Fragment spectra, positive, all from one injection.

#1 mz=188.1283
55.055   7 C4H7+
67.055   5 C5H7+
79.055   11 C6H7+
81.070   5 C6H9+
83.086   18 C6H11+
88.022   4
88.953   5
97.101   32 C7H13+ (C2H5NO3 lost)
107.086   37 C8H11+ (CH7NO3 lost)
111.081   13 C7H11O+ (C2H7NO2 lost)
124.112   13 C8H14N+ (CH2O2 + H2O lost)
125.096   50 C8H13O+ (CH5NO2 lost)
128.034   9
135.080   26 C9H11O+ (2 H2O + NH3 lost)
142.123   25 C8H16NO+ (CH2O2 lost)
152.107   10 C9H14NO+ (2 H2O lost)
153.091   25 C9H13O2+ (H2O + NH3 lost)
170.118   100 C9H16NO2+ (H2O lost)
171.102   7 C9H15O3+ (NH3 lost)
171.121   7
Assignment: [M+H]+ of C9H17NO3; best candidate, uncertain: 9-amino-9-oxononanoic acid, NC(=O)CCCCCCCC(=O)O. Class: Fatty Acyls. tR 114 s.
Possible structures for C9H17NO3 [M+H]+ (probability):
- 9-amino-9-oxononanoic acid, NC(=O)CCCCCCCC(=O)O (52%)
- 8-amino-7-oxononanoic acid, CC(N)C(=O)CCCCCC(=O)O (7%)
- 8-amino-2-methyl-8-oxooctanoic acid, CC(CCCCCC(N)=O)C(=O)O (5%)
- something else (36%)

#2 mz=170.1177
55.055   43 C4H7+
67.055   22 C5H7+
68.998   7 C3HO2+
69.071   15 C5H9+
72.045   39 C3H6NO+ (C6H10O lost)
79.054   36 C6H7+ (C3H9NO2 lost)
81.071   13 C6H9+ (C3H7NO2 lost)
83.086   78 C6H11+ (C3H5NO2 lost)
86.061   16 C4H8NO+ (C5H8O lost)
88.953   100
89.071   45
93.070   23 C7H9+ (C2H7NO2 lost)
96.069   15
97.009   13
97.101   94 C7H13+ (C2H3NO2 lost)
100.112   29 C6H14N+ (C3H2O2 lost)
106.964   20
107.086   90 C8H11+ (CH5NO2 lost)
109.076   24
111.009   15
111.081   18 C7H11O+ (C2H5NO lost)
118.011   8
124.112   37 C8H14N+ (CH2O2 lost)
124.974   11
125.096   98 C8H13O+ (CH3NO lost)
128.952   19
130.009   14
135.080   37 C9H11O+ (H2O + NH3 lost)
142.123   29 C8H16NO+ (CO lost)
146.963   15
146.982   7
147.946   8
148.020   18
152.108   8
153.093   20
170.117   54 C9H16NO2+ precursor
Assignment: Composition C9H16NO2+; not identified further. tR 114 s.

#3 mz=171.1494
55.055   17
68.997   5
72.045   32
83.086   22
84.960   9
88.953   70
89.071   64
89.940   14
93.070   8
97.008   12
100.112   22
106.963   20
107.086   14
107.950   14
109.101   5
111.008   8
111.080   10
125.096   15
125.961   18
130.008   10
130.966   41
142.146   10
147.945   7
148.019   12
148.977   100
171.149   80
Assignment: C9H19N2O+; most likely C9H18N2O as [M+H]+. No structure assigned. Much of the strong signal is not assigned to this ion. tR 115 s.

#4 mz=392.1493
57.070   10 C4H9+
71.086   16 C5H11+
84.045   12 C4H6NO+
130.050   11 C5H8NO3+
149.024   100 C8H5O3+
150.027   12
162.022   7
167.034   11 C8H7O4+
179.049   12 C13H7O+
Assignment: Ion formula probably C23H22NO5+. tR 116 s.

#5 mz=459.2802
87.044   8 C4H7O2+
89.060   100 C4H9O2+
133.086   52 C6H13O3+
177.112   11 C8H17O4+
Assignment: [M+H]+ of C20H42O11; best candidate, uncertain: decaethylene glycol, OCCOCCOCCOCCOCCOCCOCCOCCOCCOCCO. tR 117 s.
Possible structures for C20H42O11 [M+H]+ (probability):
- decaethylene glycol, OCCOCCOCCOCCOCCOCCOCCOCCOCCOCCO (67%)
- something else (33%)

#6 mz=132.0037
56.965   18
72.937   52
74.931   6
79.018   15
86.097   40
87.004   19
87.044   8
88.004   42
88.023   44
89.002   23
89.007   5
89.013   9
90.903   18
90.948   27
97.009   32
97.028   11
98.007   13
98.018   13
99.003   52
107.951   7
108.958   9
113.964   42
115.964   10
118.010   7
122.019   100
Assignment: Formula: undetermined. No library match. tR 118 s.

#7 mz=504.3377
72.081   5
87.044   12 C4H7O2+
89.060   100 C4H9O2+
103.039   5 C4H7O3+
133.086   75 C6H13O3+
177.112   19 C8H17O4+
459.281   13 C20H43O11+ (C2H7N lost)
504.340   4 C22H50NO11+ precursor
Assignment: [M+NH4]+ of C22H46O11; best candidate, uncertain: CCOCCOCCOCCOCCOCCOCCOCCOCCOCCOCCO. tR 118 s.
Possible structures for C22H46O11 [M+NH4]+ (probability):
- CCOCCOCCOCCOCCOCCOCCOCCOCCOCCOCCO (63%)
- OCCOCCOCCOCCOCCCCOCCOCCOCCOCCOCCO (3%)
- something else (34%)

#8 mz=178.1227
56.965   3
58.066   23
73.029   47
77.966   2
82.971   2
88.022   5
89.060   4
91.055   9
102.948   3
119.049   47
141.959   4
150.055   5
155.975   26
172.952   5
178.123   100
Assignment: Composition C11H16NO+; not identified further. tR 119 s.

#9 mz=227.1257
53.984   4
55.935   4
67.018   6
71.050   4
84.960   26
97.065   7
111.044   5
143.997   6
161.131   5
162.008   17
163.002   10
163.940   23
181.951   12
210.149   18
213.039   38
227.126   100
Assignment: Likely inorganic or metal-containing ion. A better scan would help confirm this. tR 119 s.

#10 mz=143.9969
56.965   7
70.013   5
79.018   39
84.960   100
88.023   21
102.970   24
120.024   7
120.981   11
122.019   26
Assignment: Likely inorganic or metal-containing ion. A better scan would help confirm this. tR 119 s.

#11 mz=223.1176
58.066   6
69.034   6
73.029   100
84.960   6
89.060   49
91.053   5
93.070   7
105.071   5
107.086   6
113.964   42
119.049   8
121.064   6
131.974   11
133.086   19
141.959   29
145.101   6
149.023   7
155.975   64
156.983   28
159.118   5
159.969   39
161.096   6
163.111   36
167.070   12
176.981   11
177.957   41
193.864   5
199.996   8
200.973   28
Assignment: C9H19O6+; most likely C9H18O6 as [M+H]+. No structure assigned. Much of the strong signal is not assigned to this ion. tR 120 s.

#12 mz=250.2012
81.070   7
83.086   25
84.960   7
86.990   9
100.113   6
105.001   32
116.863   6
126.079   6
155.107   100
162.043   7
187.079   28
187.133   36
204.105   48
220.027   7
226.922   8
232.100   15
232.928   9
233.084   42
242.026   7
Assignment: Ion formula probably C12H28NO4+. tR 121 s.

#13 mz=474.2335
81.070   7 C6H9+
84.045   8 C4H6NO+
84.081   7 C5H10N+
86.097   8 C5H12N+
87.044   6 C4H7O2+
89.060   10 C4H9O2+
100.916   4
102.092   9 C5H12NO+
115.843   6
123.117   31 C9H15+
128.081   5
129.103   6
130.051   5 C5H8NO3+
133.087   7 C6H13O3+
145.077   5
146.986   4
159.066   7 C7H11O4+
163.184   4
203.055   18 C8H11O6+
204.177   5
214.862   5
216.122   34 C10H18NO4+
217.119   24
240.101   5
245.113   10
260.113   100 C11H18NO6+
260.137   5
474.235   38 C22H36NO10+ precursor
Assignment: Ion formula probably C22H36NO10+. tR 121 s.

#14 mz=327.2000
73.028   11 C3H5O2+
87.044   5 C4H7O2+
89.060   100 C4H9O2+
133.086   47 C6H13O3+
177.112   14 C8H17O4+
283.175   12 C12H27O7+ (C2H4O lost)
Assignment: [M+H]+ of C14H30O8, probably heptaethylene glycol, OCCOCCOCCOCCOCCOCCOCCO. Class: Organooxygen compounds. tR 122 s.
Possible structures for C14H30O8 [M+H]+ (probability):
- heptaethylene glycol, OCCOCCOCCOCCOCCOCCOCCO (74%)
- something else (26%)

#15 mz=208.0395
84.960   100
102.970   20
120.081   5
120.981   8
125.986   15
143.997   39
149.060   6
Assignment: Reads as calcium adduct ion (CaC7H10N3O2+). tR 122 s.

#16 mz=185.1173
55.055   11 C4H7+
59.049   5 C3H7O+
67.055   81 C5H7+
71.049   7 C4H7O+
73.065   5 C4H9O+
79.054   12 C6H7+
81.070   25 C6H9+
83.049   6 C5H7O+
84.960   59
87.044   8 C4H7O2+ (C6H10O lost)
97.101   5 C7H13+ (C3H4O3 lost)
99.080   12 C6H11O+ (C4H6O2 lost)
101.060   12 C5H9O2+ (C5H8O lost)
102.970   13
107.086   22 C8H11+ (C2H6O3 lost)
109.101   60 C8H13+ (C2H4O3 lost)
111.044   12 C6H7O2+ (C4H10O lost)
111.080   8 C7H11O+ (C3H6O2 lost)
115.075   12 C6H11O2+ (C4H6O lost)
116.972   4
117.980   6
120.981   5
125.096   14 C8H13O+ (C2H4O2 lost)
125.987   4
135.081   6 C9H11O+ (CH6O2 lost)
143.997   12
153.091   100 C9H13O2+ (CH4O lost)
154.094   6
162.007   12
185.117   15 C10H17O3+ precursor
Assignment: C10H17O3+; most likely C10H16O3 as [M+H]+. No structure assigned. tR 122 s.

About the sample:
Source given for the study: environmental samples
Acquired on: Q Exactive
Preparation in this study: C18 reversed-phase UHPLC on a Thermo Q Exactive, positive-mode data-dependent LC-MS/MS.
Method: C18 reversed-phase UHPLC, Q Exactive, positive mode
Study: EMP 500 Metabolomics
